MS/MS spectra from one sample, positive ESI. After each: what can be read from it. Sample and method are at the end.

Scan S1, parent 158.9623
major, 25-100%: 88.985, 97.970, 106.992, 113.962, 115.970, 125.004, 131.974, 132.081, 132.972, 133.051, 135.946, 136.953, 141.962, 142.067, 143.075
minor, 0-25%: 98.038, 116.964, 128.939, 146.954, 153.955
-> Likely inorganic or metal-containing ion. This scan alone may not settle the call. Observed at 43 s.

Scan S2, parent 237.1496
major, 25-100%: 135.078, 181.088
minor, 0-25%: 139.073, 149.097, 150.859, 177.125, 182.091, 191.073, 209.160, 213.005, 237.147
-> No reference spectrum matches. No confident formula. Losses from the precursor: C4H8 to 181.088. Small ions: 149.097 C10H13O+. Observed at 170 s.

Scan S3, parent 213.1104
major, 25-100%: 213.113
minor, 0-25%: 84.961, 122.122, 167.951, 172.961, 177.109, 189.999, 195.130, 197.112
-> Best ion formula, uncertain: C11H17O4+. This scan alone may not settle the call. Observed at 140 s.

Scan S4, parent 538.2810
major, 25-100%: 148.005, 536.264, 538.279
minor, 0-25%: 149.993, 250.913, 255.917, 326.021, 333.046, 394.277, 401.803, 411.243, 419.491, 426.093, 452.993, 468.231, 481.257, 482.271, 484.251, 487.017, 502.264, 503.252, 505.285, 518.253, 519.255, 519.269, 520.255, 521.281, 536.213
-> Ion C26H45NNaO7S+, likely [M+Na]+ of C26H45NO7S; structure open. Likely class: Steroids and steroid derivatives. Observed at 143 s.
Peak formulas, by exact mass: 538.279: precursor; 481.257: C24H42NaO6S+ (C2H3NO lost); 411.243: C19H39O7S+

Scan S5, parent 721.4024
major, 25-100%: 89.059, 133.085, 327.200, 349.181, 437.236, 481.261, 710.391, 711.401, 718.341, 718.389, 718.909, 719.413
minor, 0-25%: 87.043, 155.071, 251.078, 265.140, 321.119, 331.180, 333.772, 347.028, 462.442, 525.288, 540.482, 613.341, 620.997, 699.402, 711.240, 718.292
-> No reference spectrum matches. No confident formula. Small ions: 89.059 C4H9O2+, 87.043 C4H7O2+. Observed at 135 s.

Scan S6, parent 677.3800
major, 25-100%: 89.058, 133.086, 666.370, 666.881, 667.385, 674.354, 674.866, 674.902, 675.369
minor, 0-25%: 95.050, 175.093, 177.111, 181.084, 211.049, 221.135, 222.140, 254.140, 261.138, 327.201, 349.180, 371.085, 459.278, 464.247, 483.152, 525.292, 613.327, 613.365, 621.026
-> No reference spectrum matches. No confident formula. Losses from the precursor: CH2O2 + H2O to 613.365. Small ions: 95.050 C6H7O+. Observed at 134 s.

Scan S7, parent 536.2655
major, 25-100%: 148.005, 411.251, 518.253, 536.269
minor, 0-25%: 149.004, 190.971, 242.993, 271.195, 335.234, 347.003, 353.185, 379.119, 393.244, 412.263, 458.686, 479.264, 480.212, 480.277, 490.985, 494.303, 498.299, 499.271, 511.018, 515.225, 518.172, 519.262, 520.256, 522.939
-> [M+Na]+ of C26H43NO7S; a weak lead is CC(CCC(=O)NCCS(=O)(=O)O)C1CCC2C3C(O)CC4CC(O)CCC4(C)C3CC(=O)C12C or something close to it. Likely class: Steroids and steroid derivatives. Observed at 145 s.
Peak formulas, by exact mass: 536.269: precursor; 518.253: C26H41NNaO6S+ (H2O lost); 499.271: C26H43O7S+ (NNa lost); 412.263: C24H39NNaOS+; 379.119: C17H24NaO6S+; 149.004: C6H6NaOS+; 148.005: C2H7NNaO3S+

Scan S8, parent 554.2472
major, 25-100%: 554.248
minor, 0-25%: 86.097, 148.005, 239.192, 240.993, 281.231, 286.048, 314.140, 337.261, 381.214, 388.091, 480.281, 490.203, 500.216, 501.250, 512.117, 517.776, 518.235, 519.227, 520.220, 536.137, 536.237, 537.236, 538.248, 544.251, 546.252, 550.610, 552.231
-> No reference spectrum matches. No confident formula. Losses from the precursor: H2O to 536.237, 3 H2O to 500.216. Small ions: 86.097 C5H12N+. Observed at 142 s.

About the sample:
Organism or sample type: Mus musculus
MS platform: Bruker impact HD (Q-TOF)
Preparation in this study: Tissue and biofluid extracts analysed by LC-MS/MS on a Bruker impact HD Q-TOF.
Treatment: poly(I:C) (maternal immune stimulation)
Time: embryonic day 17.5
Material: serum
Dataset: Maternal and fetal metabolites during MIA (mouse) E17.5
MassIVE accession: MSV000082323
